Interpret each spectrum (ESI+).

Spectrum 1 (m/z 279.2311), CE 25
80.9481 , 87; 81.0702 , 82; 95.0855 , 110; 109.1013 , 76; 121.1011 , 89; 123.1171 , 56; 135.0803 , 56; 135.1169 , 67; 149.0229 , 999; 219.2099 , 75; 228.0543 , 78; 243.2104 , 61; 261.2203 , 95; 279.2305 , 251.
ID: Likely formula C18H30O2 ([M+H]+, ion C18H31O2+). The spectrum may be mixed. Retention time: 0.1 min.

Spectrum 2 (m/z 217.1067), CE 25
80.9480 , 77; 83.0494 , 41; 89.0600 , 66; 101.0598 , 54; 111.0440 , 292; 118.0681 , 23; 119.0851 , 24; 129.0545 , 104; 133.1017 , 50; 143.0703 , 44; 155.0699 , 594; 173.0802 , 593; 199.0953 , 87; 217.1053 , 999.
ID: Low-mass fragments fit 143.0703 C7H11O3+, 133.1017 C10H13+, 101.0598 C5H9O2+, 89.0600 C4H9O2+, 83.0494 C5H7O+. Retention time: 0.1 min.

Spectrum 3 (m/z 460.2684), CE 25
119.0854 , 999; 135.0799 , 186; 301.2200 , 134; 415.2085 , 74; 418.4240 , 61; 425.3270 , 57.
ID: Ion formula probably C26H38NO6+. A better scan would help confirm this. Retention time: 0.1 min.
Peaks: m/z 119.0854 C9H11+ | m/z 135.0799 C9H11O+

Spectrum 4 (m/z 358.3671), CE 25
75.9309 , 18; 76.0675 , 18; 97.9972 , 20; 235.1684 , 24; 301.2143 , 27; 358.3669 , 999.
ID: Ion formula probably C22H48NO2+. Retention time: 0.2 min.

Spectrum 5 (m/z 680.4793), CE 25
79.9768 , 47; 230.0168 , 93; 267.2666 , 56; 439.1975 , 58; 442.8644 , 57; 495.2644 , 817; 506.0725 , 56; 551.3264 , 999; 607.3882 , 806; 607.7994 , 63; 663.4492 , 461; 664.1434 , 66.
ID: Composition C42H67NO4P+; not identified further. Another ion of the same compound would help confirm this. Retention time: 0.1 min.

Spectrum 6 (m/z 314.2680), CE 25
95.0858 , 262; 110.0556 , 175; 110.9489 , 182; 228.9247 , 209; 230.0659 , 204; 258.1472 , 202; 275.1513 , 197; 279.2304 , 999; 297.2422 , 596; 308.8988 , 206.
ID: Composition C18H36NO3+; not identified further. A better scan would help confirm this. Retention time: 0.3 min.

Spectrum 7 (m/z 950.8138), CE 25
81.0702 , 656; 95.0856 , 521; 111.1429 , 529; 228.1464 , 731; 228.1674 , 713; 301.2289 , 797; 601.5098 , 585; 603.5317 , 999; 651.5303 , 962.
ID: Ion formula probably C61H108NO6+. Retention time: 0.1 min.

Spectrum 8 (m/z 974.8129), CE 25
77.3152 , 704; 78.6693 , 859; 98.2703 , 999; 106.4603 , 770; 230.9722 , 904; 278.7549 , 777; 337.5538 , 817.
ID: Ion formula probably C63H108NO6+. A better scan would help confirm this. Much of the strong signal is not assigned to this ion. Retention time: 0.1 min.

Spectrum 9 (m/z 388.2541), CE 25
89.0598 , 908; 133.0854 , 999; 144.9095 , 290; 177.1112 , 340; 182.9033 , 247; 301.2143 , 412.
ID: [M+NH4]+ of C16H34O9; best candidate, uncertain: Octaethylene glycol, OCCOCCOCCOCCOCCOCCOCCOCCO. A better scan would help confirm this. Retention time: 0.3 min.
Peaks: m/z 89.0598 C4H9O2+ | m/z 133.0854 C6H13O3+
Possible structures for C16H34O9 [M+NH4]+ (probability): Octaethylene glycol, OCCOCCOCCOCCOCCOCCOCCOCCO: 0.61 | none of these: 0.39

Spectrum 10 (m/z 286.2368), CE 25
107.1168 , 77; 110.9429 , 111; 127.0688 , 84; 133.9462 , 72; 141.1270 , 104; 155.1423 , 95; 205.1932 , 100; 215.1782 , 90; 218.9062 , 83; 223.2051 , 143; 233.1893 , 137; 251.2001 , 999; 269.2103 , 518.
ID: Likely formula C16H28O3 ([M+NH4]+, ion C16H32NO3+). Retention time: 0.2 min.
Peaks: m/z 141.1270 C9H17O+ | m/z 155.1423 C10H19O+ | m/z 223.2051 C15H27O+ loss of CH5NO2 | m/z 233.1893 C16H25O+ loss of 2 H2O + NH3 | m/z 251.2001 C16H27O2+ loss of H2O + NH3

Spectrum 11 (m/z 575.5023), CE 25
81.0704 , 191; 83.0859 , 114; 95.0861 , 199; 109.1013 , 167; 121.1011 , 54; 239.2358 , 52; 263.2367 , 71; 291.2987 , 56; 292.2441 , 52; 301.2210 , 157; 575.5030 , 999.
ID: Ion formula probably C37H67O4+. Retention time: 0.3 min.
Peaks: m/z 81.0704 C6H9+ | m/z 83.0859 C6H11+ | m/z 95.0861 C7H11+ | m/z 109.1013 C8H13+ | m/z 121.1011 C9H13+ | m/z 263.2367 C18H31O+ | m/z 575.5030 C37H67O4+ precursor

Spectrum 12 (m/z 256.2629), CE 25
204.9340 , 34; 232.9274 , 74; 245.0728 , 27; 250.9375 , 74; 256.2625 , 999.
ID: Ion formula probably C16H34NO+. Retention time: 0.2 min.

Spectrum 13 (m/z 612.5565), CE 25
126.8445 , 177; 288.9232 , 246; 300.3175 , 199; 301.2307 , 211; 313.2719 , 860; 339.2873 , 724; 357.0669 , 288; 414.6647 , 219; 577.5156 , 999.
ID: Composition C37H74NO5+; not identified further. A better scan would help confirm this. Retention time: 0.1 min.

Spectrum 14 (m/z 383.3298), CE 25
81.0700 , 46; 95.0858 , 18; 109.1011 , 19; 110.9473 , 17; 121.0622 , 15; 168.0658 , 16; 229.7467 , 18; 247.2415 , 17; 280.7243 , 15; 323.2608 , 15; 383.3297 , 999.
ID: Ion formula probably C27H43O+. Retention time: 0.1 min.
Peaks: m/z 81.0700 C6H9+ | m/z 95.0858 C7H11+ | m/z 109.1011 C8H13+ | m/z 247.2415 C18H31+ | m/z 383.3297 C27H43O+ precursor
Possible structures (probability): 3,5-cholestadien-7-one, CC(C)CCCC(C)C1CCC2C3C(=O)C=C4C=CCCC4(C)C3CCC12C as [M+H]+: 0.22 | 7-Oxocholesterol, CC(C)CCCC(C)C1CCC2C3C(=O)C=C4CC(O)CCC4(C)C3CCC12C as [M+H-H2O]+: 0.11 | CC(C)CCCC(C)C1CCC2C3C(C=O)=C4C=CCCC4(C)C3CCC12C as [M+H]+: 0.08 | none of these: 0.59

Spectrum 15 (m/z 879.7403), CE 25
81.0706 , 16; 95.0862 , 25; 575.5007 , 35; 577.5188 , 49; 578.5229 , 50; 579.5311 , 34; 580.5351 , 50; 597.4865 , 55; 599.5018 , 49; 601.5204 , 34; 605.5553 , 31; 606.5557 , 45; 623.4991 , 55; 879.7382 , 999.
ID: Composition C55H100NaO6+; not identified further. Likely class: Glycerolipids. A better scan would help confirm this. Retention time: 0.1 min.
Peaks: m/z 81.0706 C6H9+ | m/z 95.0862 C7H11+ | m/z 575.5007 C35H68NaO4+ | m/z 579.5311 C35H72NaO4+ | m/z 879.7382 C55H100NaO6+ precursor

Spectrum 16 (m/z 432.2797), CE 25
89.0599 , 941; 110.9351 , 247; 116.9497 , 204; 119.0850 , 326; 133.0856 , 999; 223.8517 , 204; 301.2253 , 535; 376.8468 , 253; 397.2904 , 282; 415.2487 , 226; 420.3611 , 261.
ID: Ion formula probably C18H42NO10+. A better scan would help confirm this. The spectrum may be mixed. Retention time: 0.2 min.
Peaks: m/z 89.0599 C4H9O2+ | m/z 119.0850 C9H11+ | m/z 133.0856 C6H13O3+

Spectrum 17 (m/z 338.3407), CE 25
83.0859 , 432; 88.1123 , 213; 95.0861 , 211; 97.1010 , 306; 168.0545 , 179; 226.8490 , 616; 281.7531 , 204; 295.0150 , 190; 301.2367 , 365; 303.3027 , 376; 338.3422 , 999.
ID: Composition C22H44NO+; not identified further. A better scan would help confirm this. Retention time: 0.1 min.

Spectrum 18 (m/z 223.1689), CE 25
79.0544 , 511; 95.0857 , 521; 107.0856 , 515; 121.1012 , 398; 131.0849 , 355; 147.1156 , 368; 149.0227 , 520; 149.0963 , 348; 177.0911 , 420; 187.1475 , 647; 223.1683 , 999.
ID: Ion formula probably C14H23O2+. Retention time: 0.2 min.
Peaks: m/z 79.0544 C6H7+ | m/z 95.0857 C7H11+ | m/z 107.0856 C8H11+ | m/z 121.1012 C9H13+ | m/z 149.0963 C10H13O+ loss of C4H10O | m/z 187.1475 C14H19+ loss of 2 H2O | m/z 223.1683 C14H23O2+ precursor
Possible structures for C14H22O2 [M+H]+ (probability): CC1(C)CCCC2C3CC(=O)OC3CCC21: 0.16 | C=CC12CCCC(C)(C)C1C(C)CC(=O)O2: 0.10 | C=C(C)C1CCC2(C)CCC(=O)CC2(O)C1: 0.09 | CC(=O)CC1CCC(C)C2CCC3(C)OC123: 0.06 | none of these: 0.59

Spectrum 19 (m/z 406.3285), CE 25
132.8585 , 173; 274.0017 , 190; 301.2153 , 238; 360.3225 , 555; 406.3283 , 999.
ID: Ion formula probably C23H45NNaO3+. Another ion of the same compound would help confirm this. Retention time: 0.2 min.

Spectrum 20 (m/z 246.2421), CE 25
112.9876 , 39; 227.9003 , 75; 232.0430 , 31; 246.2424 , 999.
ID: Ion formula probably C14H32NO2+. Retention time: 0.2 min.

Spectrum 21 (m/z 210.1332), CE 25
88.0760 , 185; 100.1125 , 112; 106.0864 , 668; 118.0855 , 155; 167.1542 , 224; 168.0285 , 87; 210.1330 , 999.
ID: Tentatively bis-tris, OCCN(CCO)C(CO)(CO)CO or a related isomer (C8H19NO5, [M+H]+). Likely class: Organonitrogen compounds. The spectrum may be mixed. Retention time: 0.2 min.
Peaks: m/z 88.0760 C4H10NO+ | m/z 100.1125 C6H14N+ | m/z 106.0864 C4H12NO2+ | m/z 118.0855 C5H12NO2+ loss of C3H8O3 | m/z 210.1330 C8H20NO5+ precursor
Possible structures for C8H19NO5 [M+H]+ (probability): bis-tris, OCCN(CCO)C(CO)(CO)CO: 0.40 | none of these: 0.60

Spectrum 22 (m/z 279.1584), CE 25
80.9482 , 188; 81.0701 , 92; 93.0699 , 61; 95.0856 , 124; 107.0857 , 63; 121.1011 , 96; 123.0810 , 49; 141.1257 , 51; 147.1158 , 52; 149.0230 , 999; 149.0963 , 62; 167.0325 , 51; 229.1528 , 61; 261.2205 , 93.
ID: Likely formula C16H22O4 ([M+H]+, ion C16H23O4+). Likely class: Benzene and substituted derivatives. The spectrum may be mixed. Retention time: 0.4 min.
Peaks: m/z 81.0701 C6H9+ | m/z 93.0699 C7H9+ | m/z 95.0856 C7H11+ | m/z 107.0857 C8H11+ | m/z 121.1011 C9H13+ | m/z 123.0810 C8H11O+ | m/z 149.0230 C8H5O3+ | m/z 149.0963 C10H13O+
Possible structures for C16H22O4 [M+H]+ (probability): Dibutyl phthalate, CCCCOC(=O)c1ccccc1C(=O)OCCCC: 0.09 | Octyl hydrogen phthalate, CCCCCCCCOC(=O)c1ccccc1C(=O)O: 0.07 | 1-O-butyl 2-O-tert-butyl benzene-1,2-dicarboxylate, CCCCOC(=O)c1ccccc1C(=O)OC(C)(C)C: 0.06 | none of these: 0.78

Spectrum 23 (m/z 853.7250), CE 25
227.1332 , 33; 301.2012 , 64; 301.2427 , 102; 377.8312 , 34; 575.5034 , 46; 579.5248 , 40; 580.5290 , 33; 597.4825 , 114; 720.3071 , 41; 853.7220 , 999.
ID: Composition C53H98NaO6+; not identified further. Another ion of the same compound would help confirm this. Retention time: 0.2 min.

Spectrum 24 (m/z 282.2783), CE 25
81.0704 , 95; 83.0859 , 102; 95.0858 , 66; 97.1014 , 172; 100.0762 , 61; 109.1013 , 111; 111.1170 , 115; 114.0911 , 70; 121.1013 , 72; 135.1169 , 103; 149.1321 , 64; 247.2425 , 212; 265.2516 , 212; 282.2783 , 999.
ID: Tentatively the lipid FA 18:1 amide (C18H35NO, [M+H]+). Retention time: 0.2 min.
Peaks: m/z 81.0704 C6H9+ | m/z 83.0859 C6H11+ | m/z 95.0858 C7H11+ | m/z 97.1014 C7H13+ | m/z 100.0762 C5H10NO+ | m/z 109.1013 C8H13+ | m/z 111.1170 C8H15+ | m/z 114.0911 C6H12NO+ | m/z 121.1013 C9H13+ | m/z 135.1169 C10H15+ | m/z 149.1321 C11H17+ | m/z 247.2425 C18H31+ loss of H2O + NH3 | m/z 282.2783 C18H36NO+ precursor

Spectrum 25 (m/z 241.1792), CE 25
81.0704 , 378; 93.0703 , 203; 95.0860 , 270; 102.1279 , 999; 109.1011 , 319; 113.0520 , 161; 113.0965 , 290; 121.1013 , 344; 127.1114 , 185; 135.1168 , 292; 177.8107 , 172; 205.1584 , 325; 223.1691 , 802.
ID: Composition C14H25O3+; not identified further. Retention time: 0.1 min.
Peaks: m/z 81.0704 C6H9+ | m/z 93.0703 C7H9+ | m/z 95.0860 C7H11+ | m/z 109.1011 C8H13+ | m/z 113.0965 C7H13O+ | m/z 121.1013 C9H13+ | m/z 127.1114 C8H15O+ | m/z 135.1168 C10H15+ | m/z 205.1584 C14H21O+ loss of 2 H2O | m/z 223.1691 C14H23O2+ loss of H2O

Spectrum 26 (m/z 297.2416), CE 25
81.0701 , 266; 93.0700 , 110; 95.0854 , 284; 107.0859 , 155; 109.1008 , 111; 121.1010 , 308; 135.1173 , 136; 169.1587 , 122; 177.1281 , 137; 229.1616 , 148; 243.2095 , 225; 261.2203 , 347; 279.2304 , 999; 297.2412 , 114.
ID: Composition C18H33O3+; not identified further. A better scan would help confirm this. Retention time: 0.1 min.

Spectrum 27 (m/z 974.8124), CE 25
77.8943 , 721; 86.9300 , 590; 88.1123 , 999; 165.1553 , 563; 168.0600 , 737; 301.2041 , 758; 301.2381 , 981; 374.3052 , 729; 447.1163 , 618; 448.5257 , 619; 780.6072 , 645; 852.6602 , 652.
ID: Ion formula probably C63H108NO6+. A better scan would help confirm this. Retention time: 0.3 min.

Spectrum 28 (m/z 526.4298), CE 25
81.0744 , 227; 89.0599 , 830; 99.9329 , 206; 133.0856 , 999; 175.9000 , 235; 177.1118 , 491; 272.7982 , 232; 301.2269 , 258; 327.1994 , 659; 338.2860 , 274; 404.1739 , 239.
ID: Composition C27H60NO8+; not identified further. A better scan would help confirm this. Retention time: 0.2 min.

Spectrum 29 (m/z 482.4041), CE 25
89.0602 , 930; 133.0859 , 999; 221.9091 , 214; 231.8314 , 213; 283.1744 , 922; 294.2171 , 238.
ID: Tentatively CCCCCCCCCCCCCOCCOCCOCCOCCOCCOCCO or a related isomer (C25H52O7, [M+NH4]+). Likely class: Organooxygen compounds. Retention time: 0.4 min.
Peaks: m/z 283.1744 C12H27O7+
Possible structures for C25H52O7 [M+NH4]+ (probability): CCCCCCCCCCCCCOCCOCCOCCOCCOCCOCCO: 0.41 | none of these: 0.59

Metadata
Organism or sample type: Mus musculus
Acquired on: Thermo Q Exactive Plus Orbitrap
Sample: treatment: 24 h fasting then N-acetylcysteine; genotype: wild type; time: 3 h NAC; material: liver; method: positive mode, reversed phase C18; chromatography: Reversed phase; ACQUITY UPLC CSH C18 (100 x 2.1mm,1.7um)
Project: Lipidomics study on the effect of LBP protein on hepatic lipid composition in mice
